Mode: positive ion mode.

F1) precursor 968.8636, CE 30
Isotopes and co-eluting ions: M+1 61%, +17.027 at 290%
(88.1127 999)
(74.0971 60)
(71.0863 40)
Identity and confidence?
Tentative composition C62H114NO6+. RT 1686 s.
Assigned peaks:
  71.0863 C5H11+

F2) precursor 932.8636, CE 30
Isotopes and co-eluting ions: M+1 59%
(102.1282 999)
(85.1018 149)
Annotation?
Tentative composition C59H114NO6+. RT 1686 s.
Assigned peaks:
  85.1018 C6H13+

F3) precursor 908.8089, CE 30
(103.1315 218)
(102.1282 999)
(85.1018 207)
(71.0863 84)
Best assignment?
Tentative composition C59H106NO5+. Another ion of the same compound would help confirm this. The spectrum may be mixed. RT 1692 s.
Assigned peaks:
  102.1282 C6H16N+
  85.1018 C6H13+
  71.0863 C5H11+

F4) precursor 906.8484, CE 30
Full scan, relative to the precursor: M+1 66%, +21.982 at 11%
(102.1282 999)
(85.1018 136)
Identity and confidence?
Tentative composition C57H112NO6+. Likely class: Glycerolipids. RT 1695 s.
Assigned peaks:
  85.1018 C6H13+

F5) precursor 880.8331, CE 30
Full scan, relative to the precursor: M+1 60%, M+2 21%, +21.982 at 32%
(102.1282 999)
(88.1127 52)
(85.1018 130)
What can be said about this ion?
Tentative composition C55H110NO6+. RT 1699 s.
Assigned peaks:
  85.1018 C6H13+

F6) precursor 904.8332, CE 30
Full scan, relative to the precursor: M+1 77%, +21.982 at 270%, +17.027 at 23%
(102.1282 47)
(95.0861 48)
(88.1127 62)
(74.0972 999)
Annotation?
Tentative composition C57H110NO6+. RT 1699 s.
Assigned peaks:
  95.0861 C7H11+

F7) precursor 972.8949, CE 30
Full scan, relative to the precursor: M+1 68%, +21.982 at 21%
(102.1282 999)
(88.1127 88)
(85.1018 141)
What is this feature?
Tentative composition C62H118NO6+. Likely class: Glycerolipids. RT 1699 s.
Assigned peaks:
  85.1018 C6H13+

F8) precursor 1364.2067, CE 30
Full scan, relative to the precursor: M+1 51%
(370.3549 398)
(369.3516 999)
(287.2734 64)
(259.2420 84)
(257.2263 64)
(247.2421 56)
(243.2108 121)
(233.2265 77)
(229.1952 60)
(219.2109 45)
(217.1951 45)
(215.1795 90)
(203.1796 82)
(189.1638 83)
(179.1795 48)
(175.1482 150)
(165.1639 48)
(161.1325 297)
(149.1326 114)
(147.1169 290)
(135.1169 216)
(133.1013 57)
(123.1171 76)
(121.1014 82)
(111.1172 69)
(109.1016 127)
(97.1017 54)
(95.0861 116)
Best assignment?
Low-mass fragments fit 161.1325 C12H17+, 149.1326 C11H17+, 147.1169 C11H15+, 135.1169 C10H15+, 133.1013 C10H13+, 123.1171 C9H15+, 121.1014 C9H13+, 111.1172 C8H15+, 109.1016 C8H13+, 97.1017 C7H13+, 95.0861 C7H11+. No formula scored well. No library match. RT 1700 s.

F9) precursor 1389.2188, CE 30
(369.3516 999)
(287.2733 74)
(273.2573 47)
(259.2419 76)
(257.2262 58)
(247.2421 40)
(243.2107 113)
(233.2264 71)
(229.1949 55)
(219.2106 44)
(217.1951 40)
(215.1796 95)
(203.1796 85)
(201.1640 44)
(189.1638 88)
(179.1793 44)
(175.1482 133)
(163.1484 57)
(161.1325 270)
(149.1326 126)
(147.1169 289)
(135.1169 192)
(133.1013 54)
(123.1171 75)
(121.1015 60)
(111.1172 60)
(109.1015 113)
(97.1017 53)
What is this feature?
Low-mass fragments fit 163.1484 C12H19+, 161.1325 C12H17+, 149.1326 C11H17+, 147.1169 C11H15+, 135.1169 C10H15+, 133.1013 C10H13+, 123.1171 C9H15+, 121.1015 C9H13+, 111.1172 C8H15+, 109.1015 C8H13+, 97.1017 C7H13+. No formula scored well. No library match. RT 1701 s.

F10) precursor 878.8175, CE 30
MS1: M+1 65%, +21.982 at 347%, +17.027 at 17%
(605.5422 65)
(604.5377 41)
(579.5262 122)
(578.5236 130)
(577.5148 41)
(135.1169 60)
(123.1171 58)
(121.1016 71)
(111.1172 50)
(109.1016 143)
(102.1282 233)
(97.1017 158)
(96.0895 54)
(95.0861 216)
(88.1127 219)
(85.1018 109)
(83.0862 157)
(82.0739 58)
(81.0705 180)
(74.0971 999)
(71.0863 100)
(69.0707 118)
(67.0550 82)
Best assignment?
Ion formula C55H108NO6+; adduct and structure open. This scan alone may not settle the call. RT 1702 s.
Assigned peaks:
  135.1169 C10H15+
  123.1171 C9H15+
  121.1016 C9H13+
  111.1172 C8H15+
  109.1016 C8H13+
  97.1017 C7H13+
  95.0861 C7H11+
  85.1018 C6H13+
  83.0862 C6H11+
  81.0705 C6H9+
  71.0863 C5H11+
  69.0707 C5H9+
  67.0550 C5H7+

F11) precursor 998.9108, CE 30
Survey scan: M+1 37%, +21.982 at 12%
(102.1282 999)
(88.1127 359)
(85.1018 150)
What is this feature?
Low-mass fragments fit 102.1282 C6H16N+, 88.1127 C5H14N+, 85.1018 C6H13+. No formula scored well. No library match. RT 1702 s.

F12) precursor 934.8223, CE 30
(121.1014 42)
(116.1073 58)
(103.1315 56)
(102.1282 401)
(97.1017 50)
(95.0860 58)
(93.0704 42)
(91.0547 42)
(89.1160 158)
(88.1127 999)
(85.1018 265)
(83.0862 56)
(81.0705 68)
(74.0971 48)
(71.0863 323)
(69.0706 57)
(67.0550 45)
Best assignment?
Low-mass fragments fit 116.1073 C6H14NO+, 102.1282 C6H16N+, 97.1017 C7H13+, 95.0860 C7H11+, 88.1127 C5H14N+, 85.1018 C6H13+, 83.0862 C6H11+, 81.0705 C6H9+, 71.0863 C5H11+, 69.0706 C5H9+. No formula scored well. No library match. The spectrum may be mixed. RT 1702 s.

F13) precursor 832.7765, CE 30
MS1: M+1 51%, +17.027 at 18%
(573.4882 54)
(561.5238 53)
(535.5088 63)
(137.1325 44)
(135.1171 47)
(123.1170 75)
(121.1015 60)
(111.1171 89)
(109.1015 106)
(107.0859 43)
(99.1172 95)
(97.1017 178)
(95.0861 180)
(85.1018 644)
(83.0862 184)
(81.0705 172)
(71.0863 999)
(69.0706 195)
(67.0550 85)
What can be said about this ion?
Likely formula C53H98O5 ([M+NH4]+, ion C53H102NO5+). Likely class: Glycerolipids. RT 1702 s.
Assigned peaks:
  561.5238 C37H69O3+
  535.5088 C35H67O3+
  137.1325 C10H17+
  135.1171 C10H15+
  123.1170 C9H15+
  121.1015 C9H13+
  111.1171 C8H15+
  109.1015 C8H13+
  107.0859 C8H11+
  99.1172 C7H15+
  97.1017 C7H13+
  95.0861 C7H11+
  85.1018 C6H13+
  83.0862 C6H11+
  81.0705 C6H9+
  71.0863 C5H11+
  69.0706 C5H9+
  67.0550 C5H7+

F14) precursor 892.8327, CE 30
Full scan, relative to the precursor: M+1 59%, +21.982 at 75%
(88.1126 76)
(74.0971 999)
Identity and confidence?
Tentative composition C56H110NO6+. Likely class: Glycerolipids. RT 1704 s.

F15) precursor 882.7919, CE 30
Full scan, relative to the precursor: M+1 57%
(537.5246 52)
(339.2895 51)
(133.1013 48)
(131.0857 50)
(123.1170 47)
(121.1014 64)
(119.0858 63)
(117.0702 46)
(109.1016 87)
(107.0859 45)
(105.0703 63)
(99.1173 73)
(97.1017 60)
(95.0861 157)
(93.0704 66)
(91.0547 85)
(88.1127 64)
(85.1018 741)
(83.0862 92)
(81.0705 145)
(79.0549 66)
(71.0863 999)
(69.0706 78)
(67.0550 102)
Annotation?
Tentative composition C57H104NO5+. RT 1704 s.
Assigned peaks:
  537.5246 C35H69O3+
  339.2895 C21H39O3+
  133.1013 C10H13+
  131.0857 C10H11+
  123.1170 C9H15+
  121.1014 C9H13+
  119.0858 C9H11+
  117.0702 C9H9+
  109.1016 C8H13+
  107.0859 C8H11+
  105.0703 C8H9+
  99.1173 C7H15+
  97.1017 C7H13+
  95.0861 C7H11+
  93.0704 C7H9+
  91.0547 C7H7+
  85.1018 C6H13+
  83.0862 C6H11+
  81.0705 C6H9+
  79.0549 C6H7+
  71.0863 C5H11+
  69.0706 C5H9+
  67.0550 C5H7+

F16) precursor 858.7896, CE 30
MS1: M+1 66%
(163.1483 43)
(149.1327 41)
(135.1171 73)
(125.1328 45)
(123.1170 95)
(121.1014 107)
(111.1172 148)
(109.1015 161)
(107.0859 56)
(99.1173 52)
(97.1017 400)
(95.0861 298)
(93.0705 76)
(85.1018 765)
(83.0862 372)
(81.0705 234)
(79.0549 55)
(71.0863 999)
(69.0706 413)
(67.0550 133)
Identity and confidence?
Tentative composition C55H104NO5+. RT 1705 s.
Assigned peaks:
  163.1483 C12H19+
  149.1327 C11H17+
  135.1171 C10H15+
  125.1328 C9H17+
  123.1170 C9H15+
  121.1014 C9H13+
  111.1172 C8H15+
  109.1015 C8H13+
  107.0859 C8H11+
  99.1173 C7H15+
  97.1017 C7H13+
  95.0861 C7H11+
  93.0705 C7H9+
  85.1018 C6H13+
  83.0862 C6H11+
  81.0705 C6H9+
  79.0549 C6H7+
  71.0863 C5H11+
  69.0706 C5H9+
  67.0550 C5H7+

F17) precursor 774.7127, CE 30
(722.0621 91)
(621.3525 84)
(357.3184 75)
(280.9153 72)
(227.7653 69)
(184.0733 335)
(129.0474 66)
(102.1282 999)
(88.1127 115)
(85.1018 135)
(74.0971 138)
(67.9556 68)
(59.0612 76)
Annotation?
Low-mass fragments fit 102.1282 C6H16N+, 88.1127 C5H14N+, 85.1018 C6H13+, 74.0971 C4H12N+. No formula scored well. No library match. RT 1706 s.

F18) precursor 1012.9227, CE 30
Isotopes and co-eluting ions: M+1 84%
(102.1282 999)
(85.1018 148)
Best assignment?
Tentative composition C65H122NO6+. Likely class: Glycerolipids. RT 1706 s.
Assigned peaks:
  85.1018 C6H13+

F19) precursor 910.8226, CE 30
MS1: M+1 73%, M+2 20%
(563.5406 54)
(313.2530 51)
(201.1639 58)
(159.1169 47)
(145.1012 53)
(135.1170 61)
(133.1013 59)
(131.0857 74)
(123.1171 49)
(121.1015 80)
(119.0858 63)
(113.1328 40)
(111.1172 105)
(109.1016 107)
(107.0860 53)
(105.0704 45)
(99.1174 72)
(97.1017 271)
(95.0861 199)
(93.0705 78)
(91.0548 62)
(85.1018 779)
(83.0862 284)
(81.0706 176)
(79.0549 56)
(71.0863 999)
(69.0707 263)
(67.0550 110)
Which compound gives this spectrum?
Tentative composition C59H108NO5+. RT 1710 s.
Assigned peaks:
  563.5406 C37H71O3+
  313.2530 C22H33O+
  201.1639 C15H21+
  159.1169 C12H15+
  145.1012 C11H13+
  135.1170 C10H15+
  133.1013 C10H13+
  131.0857 C10H11+
  123.1171 C9H15+
  121.1015 C9H13+
  119.0858 C9H11+
  113.1328 C8H17+
  111.1172 C8H15+
  109.1016 C8H13+
  107.0860 C8H11+
  105.0704 C8H9+
  99.1174 C7H15+
  97.1017 C7H13+
  95.0861 C7H11+
  93.0705 C7H9+
  91.0548 C7H7+
  85.1018 C6H13+
  83.0862 C6H11+
  81.0706 C6H9+
  79.0549 C6H7+
  71.0863 C5H11+
  69.0707 C5H9+
  67.0550 C5H7+

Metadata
Source: Homo sapiens
Acquired on: Thermo Q Exactive Orbitrap
Extract: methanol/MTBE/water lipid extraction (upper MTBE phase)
Material: pancreatic cancer cells
Strain: MiaPaCa-2
This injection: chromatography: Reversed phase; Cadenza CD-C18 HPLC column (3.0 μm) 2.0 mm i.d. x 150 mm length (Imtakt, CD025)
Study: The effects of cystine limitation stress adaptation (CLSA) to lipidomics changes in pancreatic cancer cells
